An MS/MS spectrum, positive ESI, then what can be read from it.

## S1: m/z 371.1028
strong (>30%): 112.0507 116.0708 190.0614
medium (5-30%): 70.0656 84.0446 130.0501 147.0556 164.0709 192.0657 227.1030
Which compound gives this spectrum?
Best ion formula, uncertain: C14H19N4O6S+. Elutes at 0.5 min.
Annotated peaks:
- 70.0656 = C4H8N+
- 84.0446 = C4H6NO+
- 112.0507 = C4H6N3O+
- 116.0708 = C5H10NO2+
- 130.0501 = C5H8NO3+
- 147.0556 = C8H7N2O+
- 164.0709 = C9H10NO2+
- 190.0614 = C9H8N3O2+
- 227.1030 = C10H15N2O4+

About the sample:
Organism or sample type: Mus musculus
Acquired on: Q Exactive
Run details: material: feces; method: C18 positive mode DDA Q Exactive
Data set: Maternal Infant Mouse Antibiotics
